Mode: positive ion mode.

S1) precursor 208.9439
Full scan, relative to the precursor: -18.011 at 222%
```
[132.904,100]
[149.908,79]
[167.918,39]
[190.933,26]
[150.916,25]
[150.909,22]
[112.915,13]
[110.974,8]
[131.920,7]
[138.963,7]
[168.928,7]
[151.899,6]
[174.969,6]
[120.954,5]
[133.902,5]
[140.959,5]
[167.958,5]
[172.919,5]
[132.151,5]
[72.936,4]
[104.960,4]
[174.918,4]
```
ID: Likely inorganic or metal-containing ion. (p = 0.80). tR 1.3 min. Collision energy 15.

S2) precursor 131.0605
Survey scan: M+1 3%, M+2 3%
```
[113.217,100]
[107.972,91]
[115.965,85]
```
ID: Tentative composition C8H7N2+. May be an in-source fragment. Much of the strong signal is not assigned to this ion. tR 3.9 min. Collision energy 15.

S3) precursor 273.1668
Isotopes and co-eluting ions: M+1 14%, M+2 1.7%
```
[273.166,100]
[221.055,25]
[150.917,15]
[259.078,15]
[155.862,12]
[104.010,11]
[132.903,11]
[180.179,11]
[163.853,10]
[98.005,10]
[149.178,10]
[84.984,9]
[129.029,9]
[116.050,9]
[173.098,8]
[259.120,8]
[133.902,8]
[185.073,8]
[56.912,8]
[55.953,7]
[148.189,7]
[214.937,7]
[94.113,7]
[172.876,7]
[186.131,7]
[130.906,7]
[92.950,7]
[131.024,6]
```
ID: Unassigned. tR 6.0 min. Collision energy 15.

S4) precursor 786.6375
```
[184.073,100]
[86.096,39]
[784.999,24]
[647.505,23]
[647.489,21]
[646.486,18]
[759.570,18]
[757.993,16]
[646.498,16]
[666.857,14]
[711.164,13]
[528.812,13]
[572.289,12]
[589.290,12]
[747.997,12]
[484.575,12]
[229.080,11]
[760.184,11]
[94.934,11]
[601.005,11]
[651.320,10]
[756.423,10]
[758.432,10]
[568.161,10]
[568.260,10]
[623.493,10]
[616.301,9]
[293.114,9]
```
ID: Tentative composition C45H89NO7P+. This scan alone may not settle the call. The spectrum may be mixed. tR 6.2 min. Collision energy 15.

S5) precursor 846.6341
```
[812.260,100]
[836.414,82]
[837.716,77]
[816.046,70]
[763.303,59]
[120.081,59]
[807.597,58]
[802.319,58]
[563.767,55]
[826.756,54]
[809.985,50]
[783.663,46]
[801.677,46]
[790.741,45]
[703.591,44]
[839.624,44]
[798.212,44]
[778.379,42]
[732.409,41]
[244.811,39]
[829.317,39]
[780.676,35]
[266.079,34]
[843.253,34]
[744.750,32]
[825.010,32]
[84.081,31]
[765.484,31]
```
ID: Not annotated. The spectrum may be mixed. tR 6.2 min. Collision energy 15.

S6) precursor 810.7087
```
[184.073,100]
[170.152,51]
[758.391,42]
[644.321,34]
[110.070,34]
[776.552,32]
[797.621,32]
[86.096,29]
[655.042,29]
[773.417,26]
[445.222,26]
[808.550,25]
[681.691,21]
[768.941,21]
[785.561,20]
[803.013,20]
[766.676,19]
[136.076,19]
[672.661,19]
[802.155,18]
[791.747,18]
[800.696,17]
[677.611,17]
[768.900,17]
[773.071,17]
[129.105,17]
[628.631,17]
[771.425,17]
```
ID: Not annotated. The spectrum may be mixed. tR 6.2 min. Collision energy 15.

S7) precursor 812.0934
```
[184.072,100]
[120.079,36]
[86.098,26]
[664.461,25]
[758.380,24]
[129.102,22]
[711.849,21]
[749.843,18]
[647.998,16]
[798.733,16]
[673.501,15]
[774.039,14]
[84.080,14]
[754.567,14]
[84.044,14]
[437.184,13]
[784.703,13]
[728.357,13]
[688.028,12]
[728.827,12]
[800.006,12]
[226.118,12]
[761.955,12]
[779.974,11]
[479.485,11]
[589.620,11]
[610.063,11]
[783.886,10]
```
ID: Not annotated. The spectrum may be mixed. tR 6.3 min. Collision energy 15.

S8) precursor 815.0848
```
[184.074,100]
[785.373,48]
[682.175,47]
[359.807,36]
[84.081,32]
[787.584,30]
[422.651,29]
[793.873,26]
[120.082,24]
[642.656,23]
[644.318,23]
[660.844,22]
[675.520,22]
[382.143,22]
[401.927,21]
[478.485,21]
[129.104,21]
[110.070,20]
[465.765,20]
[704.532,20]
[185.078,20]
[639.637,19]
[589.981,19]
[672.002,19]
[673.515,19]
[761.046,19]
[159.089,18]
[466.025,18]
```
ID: No confident match or formula. The spectrum may be mixed. tR 6.3 min. Collision energy 15.

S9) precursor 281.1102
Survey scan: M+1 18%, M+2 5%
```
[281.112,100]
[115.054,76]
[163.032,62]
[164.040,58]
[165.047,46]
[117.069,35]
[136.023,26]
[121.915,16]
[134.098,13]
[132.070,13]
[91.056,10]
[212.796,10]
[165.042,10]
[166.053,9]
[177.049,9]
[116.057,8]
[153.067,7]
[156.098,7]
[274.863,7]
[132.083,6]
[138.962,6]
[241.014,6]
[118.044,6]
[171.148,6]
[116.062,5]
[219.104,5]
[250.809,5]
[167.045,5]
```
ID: No confident match or formula. tR 6.4 min. Collision energy 15.

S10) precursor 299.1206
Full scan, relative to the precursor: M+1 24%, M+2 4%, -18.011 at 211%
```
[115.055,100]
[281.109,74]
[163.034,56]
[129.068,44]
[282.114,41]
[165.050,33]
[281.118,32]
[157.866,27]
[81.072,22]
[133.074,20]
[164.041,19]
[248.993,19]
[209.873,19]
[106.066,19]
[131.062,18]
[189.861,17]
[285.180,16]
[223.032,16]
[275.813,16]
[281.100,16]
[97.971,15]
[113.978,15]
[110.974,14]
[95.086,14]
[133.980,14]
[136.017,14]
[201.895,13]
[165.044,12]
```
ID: No confident match or formula. tR 6.4 min. Collision energy 15.

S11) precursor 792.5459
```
[651.530,100]
[650.521,66]
[184.075,56] (C5H15NO4P+)
[652.529,49]
[765.176,34]
[184.996,30]
[651.513,28] (C39H72O5P+)
[202.868,20]
[653.546,18]
[653.529,16] (C39H74O5P+)
[792.552,15] (C45H79NO8P+ (precursor))
[79.053,15]
[667.535,13]
[751.939,12]
[640.368,12]
[773.448,12]
[722.564,12] (C43H79O6P+•)
[341.308,11]
[371.892,11]
[129.101,11]
[433.233,11] (C21H38O7P+)
[141.073,10]
[110.071,10]
[658.844,10]
[104.906,9]
[507.210,9]
[565.249,9]
[633.456,9]
```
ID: The ion is C45H79NO8P+. This scan alone may not settle the call. (p = 0.93) The spectrum may be mixed. tR 6.4 min. Collision energy 15.

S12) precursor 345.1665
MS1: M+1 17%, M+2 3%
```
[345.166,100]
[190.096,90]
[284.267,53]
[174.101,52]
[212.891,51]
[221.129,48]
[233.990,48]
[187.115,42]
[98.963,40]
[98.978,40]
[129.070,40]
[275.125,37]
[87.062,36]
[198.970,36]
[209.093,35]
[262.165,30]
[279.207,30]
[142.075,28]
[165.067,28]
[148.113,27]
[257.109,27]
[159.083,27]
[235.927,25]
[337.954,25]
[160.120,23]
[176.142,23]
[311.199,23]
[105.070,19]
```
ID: Tentative composition C18H26NaO5+. This scan alone may not settle the call. Much of the strong signal is not assigned to this ion. tR 8.3 min. Collision energy 15.

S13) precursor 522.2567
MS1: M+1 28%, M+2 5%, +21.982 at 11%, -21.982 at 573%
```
[341.302,100]
[148.004,54]
[165.105,47]
[383.256,42]
[120.966,39]
[184.070,38]
[131.086,35] (C10H11+)
[486.263,33]
[150.987,31]
[481.323,30]
[98.985,29]
[186.076,29] (C8H12NO4+)
[383.267,28]
[125.072,27]
[338.277,27]
[337.276,27]
[407.173,25]
[390.166,25]
[168.091,24]
[396.267,24] (C22H39NO3P+)
[71.070,23]
[341.311,22]
[129.053,20] (C4H10NaO3+)
[121.101,20] (C9H13+)
[186.140,20]
[426.142,20]
[354.301,19] (C21H40NO3+)
[166.065,18] (C12H8N+)
```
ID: Tentative composition C25H42NNaO7P+. This ion alone may not settle the call. (p = 0.73). tR 8.3 min. Collision energy 15.

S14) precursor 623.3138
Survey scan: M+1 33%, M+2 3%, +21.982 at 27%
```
[623.314,100] (C27H53NaO12P+ (precursor))
[443.252,51] (C21H41NaO6P+)
[341.304,35] (C21H41O3+)
[283.018,30] (C6H13NaO9P+)
[265.009,16] (C6H11NaO8P+)
[444.254,12]
[525.365,11]
[461.260,9]
[261.121,7] (C10H23NaO4P+)
[363.286,7] (C21H40NaO3+)
[605.304,7] (C27H51NaO11P+)
[525.379,6]
[526.364,5]
[342.302,5]
[95.085,5] (C7H11+)
[462.264,5] (C26H38O7+•)
[381.297,5] (C21H42NaO4+)
[261.129,5] (C19H17O+)
[131.086,4] (C10H11+)
[107.087,4] (C8H11+)
[359.103,4]
[284.020,4]
[343.309,3]
[527.386,3]
[203.056,3] (C8H11O6+)
[124.077,3]
[117.070,3] (C9H9+)
[444.267,3]
```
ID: Tentatively the lipid LPI 18:0 (C27H53O12P, [M+Na]+). (p = 0.64). tR 8.4 min. Collision energy 15.

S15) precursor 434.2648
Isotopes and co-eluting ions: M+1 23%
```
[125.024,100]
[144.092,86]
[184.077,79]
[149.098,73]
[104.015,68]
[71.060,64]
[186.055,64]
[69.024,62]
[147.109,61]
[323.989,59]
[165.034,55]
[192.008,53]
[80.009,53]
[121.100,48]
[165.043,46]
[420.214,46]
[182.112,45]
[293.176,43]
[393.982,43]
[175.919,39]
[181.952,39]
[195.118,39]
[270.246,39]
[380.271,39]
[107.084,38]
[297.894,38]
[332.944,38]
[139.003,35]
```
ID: Tentative composition C21H41NO6P+. This ion alone may not settle the call. tR 8.5 min. Collision energy 15.

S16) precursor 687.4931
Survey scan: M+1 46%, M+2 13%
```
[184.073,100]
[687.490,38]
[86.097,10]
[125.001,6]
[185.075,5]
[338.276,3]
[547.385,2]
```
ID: Candidate ion formulas, none certain: C35H72N2NaO7S+ 0.09. tR 9.8 min. Collision energy 15.

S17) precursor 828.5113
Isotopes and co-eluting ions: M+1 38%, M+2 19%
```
[828.513,100] (C42H80KNO10P+ (precursor))
[681.354,52]
[681.343,44]
[682.359,41] (C34H60KO9P+•)
[184.074,33]
[260.992,29] (C7H11KO6P+)
[740.418,28]
[557.356,27]
[769.438,21] (C39H71KO10P+)
[770.441,19] (C38H70KNO10P+)
[752.436,15] (C39H70KO9P+•)
[702.426,15]
[630.355,14] (C30H58KNO8P+)
[575.284,13]
[742.440,12] (C37H70KNO9P+)
[392.082,11]
[768.434,11] (C39H70KO10P+•)
[751.433,11] (C39H69KO9P+)
[696.381,10] (C35H62KO9P+•)
[810.602,10]
[645.479,10] (C38H71KO3P+)
[321.014,10]
[753.431,10] (C38H69KNO9P+•)
[327.230,9]
[770.484,9]
[740.434,9]
[501.201,9] (C22H39KO8P+)
[668.571,9]
```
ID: The ion is C42H80KNO10P+. This ion alone may not settle the call. (p = 0.92). tR 11.1 min. Collision energy 15.

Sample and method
Instrument: Waters SYNAPT G2-S
